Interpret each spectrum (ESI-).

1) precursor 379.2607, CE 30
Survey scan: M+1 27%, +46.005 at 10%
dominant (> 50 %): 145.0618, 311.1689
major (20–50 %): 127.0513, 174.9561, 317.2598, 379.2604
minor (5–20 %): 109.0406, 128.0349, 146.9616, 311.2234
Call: Ion formula probably C21H35N2O4-. Estimated probability 0.66. RT 1.6 min.
Annotated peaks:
109.0406 C5H5N2O-
127.0513 C5H7N2O2-
128.0349 C5H6NO3-
145.0618 C5H9N2O3-
311.2234 C18H31O4- loss of C3H4N2
317.2598 C20H33N2O- loss of CH2O3
379.2604 precursor

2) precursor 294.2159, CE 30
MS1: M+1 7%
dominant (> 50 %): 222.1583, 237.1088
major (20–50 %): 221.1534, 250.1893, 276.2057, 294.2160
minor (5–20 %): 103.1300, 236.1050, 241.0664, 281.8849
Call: Ion formula C18H29O3-; adduct and structure open. The selected precursor is its M+1 isotope peak. RT 1.6 min.

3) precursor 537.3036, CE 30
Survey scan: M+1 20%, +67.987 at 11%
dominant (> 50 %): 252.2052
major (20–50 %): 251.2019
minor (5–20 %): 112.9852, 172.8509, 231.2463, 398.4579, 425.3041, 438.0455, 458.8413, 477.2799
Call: Ion formula C25H47NO9P-; adduct and structure open. The selected precursor is its M+1 isotope peak. RT 1.6 min.

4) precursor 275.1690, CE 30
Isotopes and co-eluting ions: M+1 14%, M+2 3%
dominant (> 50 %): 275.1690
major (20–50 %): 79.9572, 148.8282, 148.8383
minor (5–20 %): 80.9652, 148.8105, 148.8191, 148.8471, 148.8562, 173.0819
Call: Ion formula probably C14H27O3S-. RT 1.6 min.

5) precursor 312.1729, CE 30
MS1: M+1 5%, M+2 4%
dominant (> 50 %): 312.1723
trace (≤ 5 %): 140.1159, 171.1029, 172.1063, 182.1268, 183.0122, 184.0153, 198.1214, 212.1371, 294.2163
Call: Ion formula probably C17H27O3S-. The selected precursor is its M+1 isotope peak. RT 1.6 min.

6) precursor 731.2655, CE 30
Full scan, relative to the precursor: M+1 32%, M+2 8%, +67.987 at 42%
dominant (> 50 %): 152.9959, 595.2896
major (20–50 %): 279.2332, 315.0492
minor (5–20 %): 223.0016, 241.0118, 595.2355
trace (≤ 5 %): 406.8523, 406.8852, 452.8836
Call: Ion formula probably C31H47F3O14P-. This ion alone may not settle the call. Estimated probability 0.86. RT 1.6 min.

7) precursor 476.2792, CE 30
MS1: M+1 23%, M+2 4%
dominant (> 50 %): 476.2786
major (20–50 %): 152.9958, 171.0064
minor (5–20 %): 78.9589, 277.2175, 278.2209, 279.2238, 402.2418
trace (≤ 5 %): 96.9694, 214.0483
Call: Ion formula probably C23H43NO7P-. Estimated probability 0.74. RT 1.6 min.
Annotated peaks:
78.9589 O3P-
152.9958 C3H6O5P-
171.0064 C3H8O6P-
277.2175 C18H29O2-
402.2418 C20H37NO5P- loss of C3H6O2
476.2786 precursor

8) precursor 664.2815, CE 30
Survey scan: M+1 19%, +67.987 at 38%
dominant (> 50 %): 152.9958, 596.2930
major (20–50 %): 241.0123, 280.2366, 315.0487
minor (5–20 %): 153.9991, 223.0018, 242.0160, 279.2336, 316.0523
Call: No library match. No confident formula. RT 1.6 min.

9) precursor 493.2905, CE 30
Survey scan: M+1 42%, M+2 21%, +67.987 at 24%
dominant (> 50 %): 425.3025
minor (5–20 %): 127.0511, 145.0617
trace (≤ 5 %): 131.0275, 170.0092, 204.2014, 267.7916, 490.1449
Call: C24H42N2NaO7-; most likely C23H42N2O5 as [M-H+HCOONa]-. No structure assigned. This ion alone may not settle the call. Estimated probability 0.75. RT 1.6 min.
Annotated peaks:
127.0511 C5H7N2O2-
145.0617 C5H9N2O3-
170.0092 C6H4NO5-
425.3025 C23H41N2O5- loss of CHNaO2

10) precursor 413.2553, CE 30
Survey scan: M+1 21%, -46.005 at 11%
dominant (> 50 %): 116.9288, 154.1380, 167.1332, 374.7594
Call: Ion formula probably C22H37O7-. Much of the strong signal is not assigned to this ion. RT 1.6 min.

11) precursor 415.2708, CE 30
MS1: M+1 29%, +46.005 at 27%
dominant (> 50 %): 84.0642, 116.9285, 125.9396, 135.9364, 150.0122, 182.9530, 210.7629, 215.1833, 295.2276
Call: Ion formula probably C22H39O7-. A better scan would help confirm this. Much of the strong signal is not assigned to this ion. RT 1.6 min.

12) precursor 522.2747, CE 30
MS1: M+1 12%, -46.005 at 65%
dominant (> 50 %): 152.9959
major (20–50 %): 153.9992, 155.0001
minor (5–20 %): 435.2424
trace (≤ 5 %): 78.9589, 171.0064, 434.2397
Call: Ion formula probably C24H43NO9P-. The selected precursor is its M+2 isotope peak. Estimated probability 0.76. RT 1.6 min.

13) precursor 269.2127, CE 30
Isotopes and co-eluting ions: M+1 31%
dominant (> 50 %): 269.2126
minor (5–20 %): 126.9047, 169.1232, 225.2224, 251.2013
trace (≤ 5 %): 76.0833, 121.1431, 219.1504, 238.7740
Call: Ion formula C16H29O3-; adduct and structure open. A better scan would help confirm this. Estimated probability 0.96. RT 1.6 min.
Annotated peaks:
169.1232 C10H17O2-
225.2224 C15H29O- loss of CO2
251.2013 C16H27O2- loss of H2O
269.2126 precursor

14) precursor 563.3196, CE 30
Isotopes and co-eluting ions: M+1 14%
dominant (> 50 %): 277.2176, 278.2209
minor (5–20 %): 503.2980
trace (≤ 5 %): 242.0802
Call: Ion formula C27H49NO9P-; adduct and structure open. The selected precursor is its M+1 isotope peak. RT 1.7 min.

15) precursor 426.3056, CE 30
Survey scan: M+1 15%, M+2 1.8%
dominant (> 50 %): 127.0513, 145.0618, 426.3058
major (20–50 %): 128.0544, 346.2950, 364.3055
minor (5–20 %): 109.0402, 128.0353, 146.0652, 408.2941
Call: C23H41N2O5-; most likely C23H42N2O5 as [M-H]-. No structure assigned. The selected precursor is its M+1 isotope peak. Estimated probability 0.93. RT 1.7 min.

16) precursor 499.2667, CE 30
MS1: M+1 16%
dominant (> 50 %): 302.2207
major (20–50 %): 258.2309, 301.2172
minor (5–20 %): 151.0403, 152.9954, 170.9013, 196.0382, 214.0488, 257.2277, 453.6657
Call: Ion formula C25H41NO7P-; adduct and structure open. The selected precursor is its M+1 isotope peak. RT 1.7 min.

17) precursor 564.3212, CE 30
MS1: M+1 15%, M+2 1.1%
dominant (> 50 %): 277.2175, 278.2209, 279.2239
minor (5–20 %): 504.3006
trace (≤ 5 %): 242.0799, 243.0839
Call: Tentatively the lipid LPC 18:3 (C26H48NO7P, [M+HCOO]-). The selected precursor is its M+2 isotope peak. Estimated probability 0.57. RT 1.7 min.

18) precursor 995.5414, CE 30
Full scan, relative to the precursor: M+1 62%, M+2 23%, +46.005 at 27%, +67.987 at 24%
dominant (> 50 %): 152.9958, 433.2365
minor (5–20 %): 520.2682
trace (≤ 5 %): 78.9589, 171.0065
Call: Ion formula probably C47H85N2O16P2-. This ion alone may not settle the call. Estimated probability 0.73. RT 1.7 min.
Annotated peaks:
152.9958 C3H6O5P-
171.0065 C3H8O6P-

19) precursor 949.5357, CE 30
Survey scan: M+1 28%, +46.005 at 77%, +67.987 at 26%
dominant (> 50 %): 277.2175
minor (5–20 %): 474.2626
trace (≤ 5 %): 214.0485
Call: Ion formula probably C46H83N2O14P2-. Estimated probability 0.52. RT 1.7 min.
Annotated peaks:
277.2175 C18H29O2-

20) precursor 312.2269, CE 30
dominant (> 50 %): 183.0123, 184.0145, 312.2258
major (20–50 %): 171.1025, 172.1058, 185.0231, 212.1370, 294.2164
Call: Ion formula C18H31O4-; adduct and structure open. The selected precursor is its M+1 isotope peak. The spectrum may be mixed. RT 1.7 min.

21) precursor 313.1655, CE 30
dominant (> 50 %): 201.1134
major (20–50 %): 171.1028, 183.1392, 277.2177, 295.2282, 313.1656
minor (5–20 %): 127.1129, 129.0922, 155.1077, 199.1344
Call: Ion formula probably C16H25O6-. Estimated probability 0.65. The spectrum may be mixed. RT 1.7 min.
Annotated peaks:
127.1129 C8H15O-
129.0922 C7H13O2-
155.1077 C9H15O2-
171.1028 C9H15O3-
183.1392 C11H19O2-
199.1344 C11H19O3-
201.1134 C10H17O4-
313.1656 precursor

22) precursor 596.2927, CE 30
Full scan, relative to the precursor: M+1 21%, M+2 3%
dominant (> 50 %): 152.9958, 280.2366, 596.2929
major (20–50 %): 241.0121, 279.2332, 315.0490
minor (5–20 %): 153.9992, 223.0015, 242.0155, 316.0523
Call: Ion formula C27H48O12P-; adduct and structure open. The selected precursor is its M+1 isotope peak. Estimated probability 0.97. RT 1.7 min.

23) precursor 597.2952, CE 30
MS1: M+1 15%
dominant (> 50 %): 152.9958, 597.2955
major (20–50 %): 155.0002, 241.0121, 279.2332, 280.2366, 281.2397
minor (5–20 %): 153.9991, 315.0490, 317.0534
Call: Ion formula probably C27H48O12P-. The selected precursor is its M+2 isotope peak. Estimated probability 0.71. RT 1.7 min.

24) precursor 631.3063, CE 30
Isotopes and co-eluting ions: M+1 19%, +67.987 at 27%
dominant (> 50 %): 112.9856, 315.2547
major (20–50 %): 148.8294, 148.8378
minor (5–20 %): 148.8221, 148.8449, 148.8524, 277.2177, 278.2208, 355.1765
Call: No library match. Candidate ion formulas, none certain: C25H51N4O10S2- (score 0.19, explains 48%). RT 1.7 min.

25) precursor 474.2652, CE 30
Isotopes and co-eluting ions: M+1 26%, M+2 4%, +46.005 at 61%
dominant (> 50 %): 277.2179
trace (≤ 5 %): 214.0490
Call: Likely the lipid LPE 18:3 (C23H42NO7P, [M-H]-). Estimated probability 0.87. RT 1.7 min.
Annotated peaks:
277.2179 C18H29O2-

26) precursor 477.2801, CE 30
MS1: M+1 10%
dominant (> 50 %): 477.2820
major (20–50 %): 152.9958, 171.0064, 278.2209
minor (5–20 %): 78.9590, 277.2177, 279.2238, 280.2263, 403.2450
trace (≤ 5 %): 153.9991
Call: Ion formula probably C23H43NO7P-. The selected precursor is its M+1 isotope peak. Estimated probability 0.66. RT 1.8 min.

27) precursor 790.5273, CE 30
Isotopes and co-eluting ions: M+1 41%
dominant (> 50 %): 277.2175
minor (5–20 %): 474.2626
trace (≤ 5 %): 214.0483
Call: Ion formula probably C41H77NO11P-. A better scan would help confirm this. Estimated probability 0.73. RT 1.8 min.
Annotated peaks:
277.2175 C18H29O2-
474.2626 C23H41NO7P-

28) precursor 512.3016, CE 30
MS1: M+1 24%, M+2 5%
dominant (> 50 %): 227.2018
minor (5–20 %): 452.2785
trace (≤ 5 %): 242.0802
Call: Tentatively the lipid LPC 14:0 (C22H46NO7P, [M+HCOO]-). Estimated probability 0.67. RT 1.8 min.
Annotated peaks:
227.2018 C14H27O2-
452.2785 C21H43NO7P- loss of C2H4O2

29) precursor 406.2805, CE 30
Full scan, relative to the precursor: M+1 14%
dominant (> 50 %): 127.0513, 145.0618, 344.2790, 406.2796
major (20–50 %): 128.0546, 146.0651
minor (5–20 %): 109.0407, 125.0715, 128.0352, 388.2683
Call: Tentatively the lipid FA 18:3 amide of glutamine (C23H38N2O4, [M-H]-). The selected precursor is its M+1 isotope peak. Estimated probability 0.65. RT 1.8 min.

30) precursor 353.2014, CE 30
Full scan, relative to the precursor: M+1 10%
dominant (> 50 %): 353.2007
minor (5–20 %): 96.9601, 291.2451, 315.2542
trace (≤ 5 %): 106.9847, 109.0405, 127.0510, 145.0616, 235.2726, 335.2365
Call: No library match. No confident formula. RT 1.8 min.

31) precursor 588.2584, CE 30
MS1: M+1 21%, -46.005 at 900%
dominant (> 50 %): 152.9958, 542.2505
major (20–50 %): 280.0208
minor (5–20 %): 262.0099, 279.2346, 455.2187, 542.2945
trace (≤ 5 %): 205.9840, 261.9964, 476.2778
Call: Ion formula probably C25H44NNaO11P-. This ion alone may not settle the call. Estimated probability 0.55. RT 1.8 min.
Annotated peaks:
205.9840 C3H6NNaO6P-
262.0099 C6H10NNaO7P-
280.0208 C6H12NNaO8P-
542.2505 C24H42NNaO9P- loss of CH2O2

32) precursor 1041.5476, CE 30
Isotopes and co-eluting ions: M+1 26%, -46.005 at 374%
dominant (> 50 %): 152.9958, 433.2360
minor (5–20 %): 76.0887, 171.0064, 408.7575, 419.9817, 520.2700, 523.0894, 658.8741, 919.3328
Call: Ion formula probably C48H87N2O18P2-. Estimated probability 0.84. RT 1.8 min.
Annotated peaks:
152.9958 C3H6O5P-
171.0064 C3H8O6P-

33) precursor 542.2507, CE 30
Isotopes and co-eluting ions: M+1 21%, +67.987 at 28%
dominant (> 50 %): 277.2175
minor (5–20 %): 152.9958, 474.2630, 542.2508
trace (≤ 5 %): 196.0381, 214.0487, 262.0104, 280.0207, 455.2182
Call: Likely the lipid LPE 18:3 (C23H42NO7P, [M-H+HCOONa]-). This ion alone may not settle the call. Estimated probability 0.81. RT 1.8 min.
Annotated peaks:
277.2175 C18H29O2-
474.2630 C23H41NO7P- loss of CHNaO2
542.2508 precursor

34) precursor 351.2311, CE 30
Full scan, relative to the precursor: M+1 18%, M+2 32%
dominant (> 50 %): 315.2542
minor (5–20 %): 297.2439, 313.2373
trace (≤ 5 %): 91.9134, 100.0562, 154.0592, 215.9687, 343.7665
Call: C18H36ClO4-; most likely C18H36O4 as [M+Cl]-. No structure assigned. Estimated probability 0.96. RT 1.8 min.
Candidates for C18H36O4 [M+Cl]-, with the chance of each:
9,10-Dihydroxystearic acid, CCCCCCCCC(O)C(O)CCCCCCCC(=O)O, p=30%
9,18-dihydroxyoctadecanoic acid, O=C(O)CCCCCCCC(O)CCCCCCCCCO, p=23%
10,18-dihydroxyoctadecanoic acid, O=C(O)CCCCCCCCC(O)CCCCCCCCO, p=8%
10,11-dihydroxy stearic acid, CCCCCCCC(O)C(O)CCCCCCCCC(=O)O, p=5%
12,18-dihydroxyoctadecanoate, O=C(O)CCCCCCCCCCC(O)CCCCCCO, p=5%
something else, p=29%
Annotated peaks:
297.2439 C18H33O3- loss of H3ClO
315.2542 C18H35O4- loss of HCl

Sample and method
Species: Helicoverpa armigera
Instrument: Thermo Fusion Tribrid Orbitrap
Sample metadata: medium: artificial diet; treatment: artificial diet with rCanPI-7 protease inhibitor; time: mid response (12-24 h); method: negative mode; material: whole larvae; sample source: Mid
Study: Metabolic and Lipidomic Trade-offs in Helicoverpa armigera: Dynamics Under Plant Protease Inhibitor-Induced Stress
